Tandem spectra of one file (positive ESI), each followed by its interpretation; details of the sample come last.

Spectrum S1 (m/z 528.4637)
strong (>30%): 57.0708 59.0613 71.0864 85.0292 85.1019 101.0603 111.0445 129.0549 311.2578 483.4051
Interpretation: Tentative formulas, best first: C31H62NO5+ 0.76. If C31H62NO5+: peaks explained: 483.4051 C29H55O5+, 129.0549 C6H9O3+, 111.0445 C6H7O2+, 101.0603 C5H9O2+, 85.1019 C6H13+, 85.0292 C4H5O2+, 71.0864 C5H11+, 57.0708 C4H9+. RT = 4.0 min

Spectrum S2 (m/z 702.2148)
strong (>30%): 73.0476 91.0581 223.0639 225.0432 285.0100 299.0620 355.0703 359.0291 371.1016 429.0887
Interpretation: Likely siloxane background ion. Estimated probability 0.95. RT = 4.1 min

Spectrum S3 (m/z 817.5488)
strong (>30%): 163.1120 [C11H15O+] 219.1744
medium (5-30%): 57.0709 [C4H9+] 107.0499 [C7H7O+] 179.1071 [C11H15O2+] 203.1441 [C14H19O+] 217.1595 [C15H21O+] 632.3359 [C36H46N3O7+] 688.3942 689.3905 [C39H53N4O7+]
Interpretation: Tentative composition C48H73N4O7+. Estimated probability 0.67. RT = 4.1 min.
Ranked candidates for C48H69N3O7 [M+NH4]+: CC(C)(C)c1cc(Cn2c(=O)n(Cc3cc(C(C)(C)C)c(O)c(C(C)(C)C)c3)c(=O)n(Cc3cc(C(C)(C)C)c(O)c(C(C)(C)CO)c3)c2=O)cc(C(C)(C)C)c1O (in silico) (7%); CC(C)(C)c1cc(Cn2c(=O)n(Cc3cc(C(C)(C)C)c(O)c(C(C)(C)C)c3)c(=O)n(Cc3cc(C(C)(C)C)c(O)c(C(C)(C)C)c3O)c2=O)cc(C(C)(C)C)c1O (in silico) (5%); CC(C)(C)c1cc(Cn2c(=O)n(Cc3cc(C(C)(C)C)c(O)c(C(C)(C)C)c3)c(=O)n(C(O)c3cc(C(C)(C)C)c(O)c(C(C)(C)C)c3)c2=O)cc(C(C)(C)C)c1O (in silico) (4%); something else (84%)

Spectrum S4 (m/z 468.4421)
strong (>30%): 311.2948 [C20H39O2+] 368.3527 [C23H46NO2+] 468.4418 [precursor]
medium (5-30%): 62.0609 [C2H8NO+] 84.0816 [C5H10N+] 85.0655 [C5H9O+] 102.0919 [C5H12NO+] 312.2979 328.3214 [C20H42NO2+] 369.3560
Interpretation: [M+H]+ of C29H57NO3; probably CCCCCCCCCCCCCCCCCC(=O)OCCN1C(C)(C)CC(O)CC1(C)C or a near isomer. Class: Fatty Acyls. Estimated probability 0.71. RT = 4.1 min.
Ranked candidates for C29H57NO3 [M+H]+: CCCCCCCCCCCCCCCCCC(=O)OCCN1C(C)(C)CC(O)CC1(C)C (71%); something else (29%)

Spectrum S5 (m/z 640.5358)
strong (>30%): 59.0612 71.0863 [C5H11+] 89.0603 133.0862
medium (5-30%): 57.0707 [C4H9+] 85.1018 [C6H13+] 87.0449 [C4H7O2+] 88.1127 177.1126 623.5087
Interpretation: Tentatively CCCCCCCCCCCCCCCCCCOCCOCCOCCOCCOCCOCCOCCOCCO or a related isomer (C34H70O9, [M+NH4]+). Class: Organooxygen compounds. Estimated probability 0.60. RT = 4.1 min.
Ranked candidates for C34H70O9 [M+NH4]+: CCCCCCCCCCCCCCCCCCOCCOCCOCCOCCOCCOCCOCCOCCO (60%); something else (40%)

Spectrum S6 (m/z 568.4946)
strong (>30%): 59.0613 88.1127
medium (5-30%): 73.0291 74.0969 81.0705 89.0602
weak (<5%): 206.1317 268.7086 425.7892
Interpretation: By mass alone: 89.0602 C4H9O2+, 88.1127 C5H14N+, 81.0705 C6H9+, 74.0969 C4H12N+, 73.0291 C3H5O2+, 59.0613 C2H7N2+. RT = 4.1 min

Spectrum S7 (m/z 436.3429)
strong (>30%): 149.0236 [C8H5O3+]
medium (5-30%): 57.0708 [C4H9+] 71.0864 [C5H11+] 167.0340 [C8H7O4+] 228.2320 [C14H30NO+] 310.3105 [C20H40NO+]
weak (<5%): 150.0270 279.1591 311.3147
Interpretation: Ion C26H46NO4+, likely [M+NH4]+ of C26H42O4; structure open. Class: Benzene and substituted derivatives. Estimated probability 0.91. RT = 4.1 min.
Ranked candidates for C26H42O4 [M+NH4]+: Dinonyl phthalate, CCCCCCCCCOC(=O)c1ccccc1C(=O)OCCCCCCCCC (11%); Octyl decyl phthalate, CCCCCCCCCCOC(=O)c1ccccc1C(=O)OCCCCCCCC (5%); 1-O-heptyl 2-O-undecyl benzene-1,2-dicarboxylate, CCCCCCCCCCCOC(=O)c1ccccc1C(=O)OCCCCCCC (4%); bis(2-ethylheptyl) benzene-1,2-dicarboxylate, CCCCCC(CC)COC(=O)c1ccccc1C(=O)OCC(CC)CCCCC (3%); something else (77%)

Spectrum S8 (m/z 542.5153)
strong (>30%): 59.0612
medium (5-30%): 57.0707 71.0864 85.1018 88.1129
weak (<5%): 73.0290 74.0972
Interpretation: By mass alone: 88.1129 C5H14N+, 85.1018 C6H13+, 71.0864 C5H11+, 59.0612 C2H7N2+, 57.0707 C4H9+. RT = 4.2 min

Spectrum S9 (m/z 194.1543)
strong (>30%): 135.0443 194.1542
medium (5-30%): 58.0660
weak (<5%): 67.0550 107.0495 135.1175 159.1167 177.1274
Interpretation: Ion C12H20NO+, likely [M+H]+ of C12H19NO; structure open. RT = 4.2 min

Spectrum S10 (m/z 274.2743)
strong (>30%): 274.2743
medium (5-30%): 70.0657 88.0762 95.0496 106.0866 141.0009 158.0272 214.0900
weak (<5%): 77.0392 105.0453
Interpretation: The ion is C16H36NO2+. RT = 4.2 min

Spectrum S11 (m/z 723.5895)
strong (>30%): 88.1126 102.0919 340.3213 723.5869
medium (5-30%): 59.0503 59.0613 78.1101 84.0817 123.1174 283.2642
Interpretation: By mass alone: 123.1174 C9H15+, 88.1126 C5H14N+, 84.0817 C5H10N+, 59.0613 C2H7N2+, 59.0503 C3H7O+. Tentative formulas, best first: C42H79N2O7+ 0.25. RT = 4.2 min

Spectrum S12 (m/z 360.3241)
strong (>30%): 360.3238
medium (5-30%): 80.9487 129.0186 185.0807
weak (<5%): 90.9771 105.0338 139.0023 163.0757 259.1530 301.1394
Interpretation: The ion is C22H43NNaO+. This ion alone may not settle the call. RT = 4.3 min

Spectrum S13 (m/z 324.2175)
strong (>30%): 149.0236 [C8H5O3+]
medium (5-30%): 150.0271 205.0862
Interpretation: Tentatively 2-O-(3-methylbutyl) 1-O-pentyl benzene-1,2-dicarboxylate, CCCCCOC(=O)c1ccccc1C(=O)OCCC(C)C or a related isomer (C18H26O4, [M+NH4]+). Class: Benzene and substituted derivatives. Estimated probability 0.51. RT = 4.3 min

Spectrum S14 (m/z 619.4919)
strong (>30%): 339.2511 [C18H36NaO4+] 619.4918 [precursor]
medium (5-30%): 340.2546
weak (<5%): 59.0613 337.2354 [C18H34NaO4+]
Interpretation: Tentative composition C36H68NaO6+. Estimated probability 0.61. RT = 4.4 min

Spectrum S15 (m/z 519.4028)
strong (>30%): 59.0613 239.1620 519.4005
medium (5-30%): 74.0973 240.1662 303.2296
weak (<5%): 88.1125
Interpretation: By mass alone: 74.0973 C4H12N+, 59.0613 C2H7N2+. Tentative formulas, best first: C27H55N2O7+ 0.11. RT = 4.4 min

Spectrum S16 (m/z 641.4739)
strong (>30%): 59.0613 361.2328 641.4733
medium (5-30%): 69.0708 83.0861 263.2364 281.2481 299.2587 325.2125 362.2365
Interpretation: Tentative composition C35H65N2O8+. This ion alone may not settle the call. RT = 4.4 min

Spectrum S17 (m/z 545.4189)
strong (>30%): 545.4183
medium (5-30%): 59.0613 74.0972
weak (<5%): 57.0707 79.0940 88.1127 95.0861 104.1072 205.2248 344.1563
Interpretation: Tentative composition C32H58NaO5+. This ion alone may not settle the call. RT = 4.4 min

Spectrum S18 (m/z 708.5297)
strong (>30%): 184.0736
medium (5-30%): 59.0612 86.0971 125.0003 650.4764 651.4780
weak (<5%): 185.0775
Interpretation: By mass alone: 86.0971 C5H12N+, 59.0612 C2H7N2+. RT = 4.4 min

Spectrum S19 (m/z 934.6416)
strong (>30%): 83.0499 [C5H7O+] 107.0495 [C7H7O+ hydroxybenzyl] 163.1119 [C11H15O+] 219.1746 [C15H23O+ (piece *Cc1cc(C(C)(C)C)c(O)c(C(C)(C)C)c1)] 415.1747 471.2379 [C27H35O7+] 527.3026 [C31H43O7+] 693.3666 [C40H53O10+] 731.4128 749.4278 [C44H61O10+]
Interpretation: [M+NH4]+ of C56H84O10, probably CC(C)(C)c1cc(CCC(=O)OCC(CO)(COC(=O)CCc2cc(C(C)(C)C)c(O)c(C(C)(C)C)c2)COC(=O)CCc2cc(C(C)(C)C)c(O)c(C(C)(C)C)c2)cc(C(C)(C)C)c1O. Estimated probability 0.73. RT = 4.4 min.
Ranked candidates for C56H84O10 [M+NH4]+: CC(C)(C)c1cc(CCC(=O)OCC(CO)(COC(=O)CCc2cc(C(C)(C)C)c(O)c(C(C)(C)C)c2)COC(=O)CCc2cc(C(C)(C)C)c(O)c(C(C)(C)C)c2)cc(C(C)(C)C)c1O (73%); something else (27%)

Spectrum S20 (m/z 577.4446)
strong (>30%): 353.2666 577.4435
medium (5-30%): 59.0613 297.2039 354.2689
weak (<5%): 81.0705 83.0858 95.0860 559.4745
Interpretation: By mass alone: 95.0860 C7H11+, 81.0705 C6H9+, 59.0613 C2H7N2+. RT = 4.4 min

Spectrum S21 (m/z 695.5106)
strong (>30%): 59.0613 [C2H7N2+] 512.4446 [C32H59NNaO2+] 695.5110 [precursor]
medium (5-30%): 86.0971 [C5H12N+] 146.9819 [C2H5NaO4P+] 159.0809 [C11H11O+] 513.4504 636.4370 [C34H64NNaO6P+ (C3H9N lost)] 637.4440
weak (<5%): 88.1130 [C5H14N+]
Interpretation: Ion C37H73N2NaO6P+, likely [M+Na]+ of C37H73N2O6P; structure open. Estimated probability 0.79. RT = 4.4 min

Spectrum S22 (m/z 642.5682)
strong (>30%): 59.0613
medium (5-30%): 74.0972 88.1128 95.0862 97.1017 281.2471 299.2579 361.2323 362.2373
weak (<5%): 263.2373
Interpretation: By mass alone: 97.1017 C7H13+, 95.0862 C7H11+, 88.1128 C5H14N+, 74.0972 C4H12N+, 59.0613 C2H7N2+. RT = 4.5 min

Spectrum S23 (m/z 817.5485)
strong (>30%): 219.1744
medium (5-30%): 203.1434 [C14H19O+] 217.1588 220.1779 260.1646 346.1762 [C18H24N3O4+] 564.3435 [C33H46N3O5+]
weak (<5%): 161.0962 163.1118
Interpretation: Ion C48H73N4O7+, likely [M+NH4]+ of C48H69N3O7; structure open. Class: Benzene and substituted derivatives. Estimated probability 0.77. RT = 4.5 min.
Ranked candidates for C48H69N3O7 [M+NH4]+: CC(C)(C)c1cc(Cn2c(=O)n(Cc3cc(C(C)(C)C)c(O)c(C(C)(C)C)c3)c(=O)n(Cc3cc(C(C)(C)C)c(O)c(C(C)(C)CO)c3)c2=O)cc(C(C)(C)C)c1O (in silico) (6%); CC(C)(C)c1cc(Cn2c(=O)n(Cc3cc(C(C)(C)C)c(O)c(C(C)(C)C)c3)c(=O)n(C(O)c3cc(C(C)(C)C)c(O)c(C(C)(C)C)c3)c2=O)cc(C(C)(C)C)c1O (in silico) (6%); something else (88%)

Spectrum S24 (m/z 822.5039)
strong (>30%): 219.1745 [C15H23O+] 822.5028 [precursor]
medium (5-30%): 164.0068 [C4H3N3NaO3+] 184.0736 203.1433 [C14H19O+] 282.1479 [C16H21NNaO2+] 325.1529 [C17H22N2NaO3+] 368.1587 [C18H23N3NaO4+] 386.1656 586.3246
Interpretation: Ion C48H69N3NaO7+, likely [M+Na]+ of C48H69N3O7; structure open. Estimated probability 0.82. RT = 4.5 min.
Ranked candidates for C48H69N3O7 [M+Na]+: CC(C)(C)c1cc(Cn2c(=O)n(Cc3cc(C(C)(C)C)c(O)c(C(C)(C)C)c3)c(=O)n(Cc3cc(C(C)(C)C)c(O)c(C(C)(C)CO)c3)c2=O)cc(C(C)(C)C)c1O (in silico) (7%); CC(C)(C)c1cc(Cn2c(=O)n(Cc3cc(C(C)(C)C)c(O)c(C(C)(C)C)c3)c(=O)n(C(O)c3cc(C(C)(C)C)c(O)c(C(C)(C)C)c3)c2=O)cc(C(C)(C)C)c1O (in silico) (4%); CC(C)(C)c1cc(Cn2c(=O)n(Cc3cc(C(C)(C)C)c(O)c(C(C)(C)C)c3)c(=O)n(Cc3cc(C(C)(C)C)c(O)c(C(C)(C)C)c3O)c2=O)cc(C(C)(C)C)c1O (in silico) (4%); something else (85%)

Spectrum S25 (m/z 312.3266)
strong (>30%): 312.3268 [precursor]
medium (5-30%): 57.0709 [C4H9+] 60.0453 [C2H6NO+] 71.0865 [C5H11+]
weak (<5%): 59.0502 [C3H7O+] 95.0862 [C7H11+] 97.1018 [C7H13+] 101.0970 [C6H13O+]
Interpretation: Tentatively N-octadecylacetamide, CCCCCCCCCCCCCCCCCCNC(C)=O or a related isomer (C20H41NO, [M+H]+). Estimated probability 0.68. RT = 4.5 min.
Ranked candidates for C20H41NO [M+H]+: N-octadecylacetamide, CCCCCCCCCCCCCCCCCCNC(C)=O (68%); something else (32%)

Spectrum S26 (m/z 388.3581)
strong (>30%): 105.0704 [C8H9+] 122.0967 [C8H12N+] 388.3576 [precursor]
medium (5-30%): 129.0557
weak (<5%): 57.0709 71.0864 [C5H11+] 89.0608 111.0446
Interpretation: Tentatively N-(2-phenylethyl)octadecanamide, CCCCCCCCCCCCCCCCCC(=O)NCCc1ccccc1 or a related isomer (C26H45NO, [M+H]+). The candidate was generated in silico. Class: Fatty Acyls. Estimated probability 0.66. RT = 4.5 min.
Ranked candidates for C26H45NO [M+H]+: N-(2-phenylethyl)octadecanamide, CCCCCCCCCCCCCCCCCC(=O)NCCc1ccccc1 (in silico) (66%); something else (34%)

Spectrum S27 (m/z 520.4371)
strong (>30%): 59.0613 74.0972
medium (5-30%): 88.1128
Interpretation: By mass alone: 88.1128 C5H14N+, 74.0972 C4H12N+, 59.0613 C2H7N2+. RT = 4.5 min

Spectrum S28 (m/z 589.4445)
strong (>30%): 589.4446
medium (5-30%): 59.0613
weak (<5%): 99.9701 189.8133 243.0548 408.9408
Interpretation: The ion is C34H62NaO6+. This ion alone may not settle the call. RT = 4.5 min

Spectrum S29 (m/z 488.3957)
strong (>30%): 57.0708 [C4H9+] 127.1121 [C8H15O+] 327.2534 [C19H35O4+]
medium (5-30%): 67.0551 [C5H7+] 109.1017 [C8H13+] 328.2567
Interpretation: Tentative composition C27H54NO6+. RT = 4.6 min

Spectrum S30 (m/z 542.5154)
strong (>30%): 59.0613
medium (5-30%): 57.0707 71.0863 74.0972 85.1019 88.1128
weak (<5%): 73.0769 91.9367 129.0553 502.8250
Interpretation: By mass alone: 88.1128 C5H14N+, 85.1019 C6H13+, 74.0972 C4H12N+, 71.0863 C5H11+, 59.0613 C2H7N2+, 57.0707 C4H9+. RT = 4.6 min

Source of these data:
Sample origin: Homo sapiens
Material: plasma
Extract: chloroform/methanol (2:1)
Data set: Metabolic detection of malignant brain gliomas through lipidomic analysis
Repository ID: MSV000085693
